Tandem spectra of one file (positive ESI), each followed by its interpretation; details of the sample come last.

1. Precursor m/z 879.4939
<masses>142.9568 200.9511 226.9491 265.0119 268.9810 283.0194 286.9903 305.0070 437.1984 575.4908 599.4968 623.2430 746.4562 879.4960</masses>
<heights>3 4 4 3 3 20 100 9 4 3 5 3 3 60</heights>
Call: Ion formula probably C45H77NaO13P+. This scan alone may not settle the call. Eluted at 733 s.

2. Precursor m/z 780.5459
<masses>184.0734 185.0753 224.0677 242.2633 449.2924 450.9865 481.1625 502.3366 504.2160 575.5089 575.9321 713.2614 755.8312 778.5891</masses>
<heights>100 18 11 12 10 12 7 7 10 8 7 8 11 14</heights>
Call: C44H79NO8P+; most likely C44H78NO8P as [M+H]+. No structure assigned. This scan alone may not settle the call. Eluted at 714 s.
Annotated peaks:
224.0677: C7H15NO5P+
184.0734: C5H15NO4P+

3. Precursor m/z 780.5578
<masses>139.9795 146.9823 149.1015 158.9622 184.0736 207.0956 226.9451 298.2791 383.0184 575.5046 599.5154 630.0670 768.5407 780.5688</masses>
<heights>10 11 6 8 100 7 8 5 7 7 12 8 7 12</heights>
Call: C44H79NO8P+; most likely C44H78NO8P as [M+H]+. No structure assigned. This scan alone may not settle the call. Eluted at 725 s.
Annotated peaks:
575.5046: C37H67O4+
184.0736: C5H15NO4P+

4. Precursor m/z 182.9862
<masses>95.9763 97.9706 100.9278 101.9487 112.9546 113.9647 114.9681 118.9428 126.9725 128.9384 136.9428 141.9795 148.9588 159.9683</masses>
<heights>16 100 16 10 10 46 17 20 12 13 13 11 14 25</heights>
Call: Reads as inorganic or metal-containing ion. Eluted at 788 s.

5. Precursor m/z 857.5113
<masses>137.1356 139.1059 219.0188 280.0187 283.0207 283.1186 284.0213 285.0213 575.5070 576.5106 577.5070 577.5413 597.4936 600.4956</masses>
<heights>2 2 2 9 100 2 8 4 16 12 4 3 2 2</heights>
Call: Probably PI 34:2, C43H79O13P, as [M+Na]+. Eluted at 731 s.
Annotated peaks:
575.5070: C37H67O4+

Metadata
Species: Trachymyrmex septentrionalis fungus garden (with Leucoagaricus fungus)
Instrument: maXis
Setting: Georgia (colony collection site)
Material: fungus garden
Latitude and longitude as deposited: 33.08 N, 81.77 W
Extract: dichloromethane-methanol 2:1
Method: UPLC C18 reversed phase, maXis Q-TOF, ESI positive
Health: healthy
Data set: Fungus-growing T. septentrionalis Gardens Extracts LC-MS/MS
Tags: Trachymyrmex septentrionalis
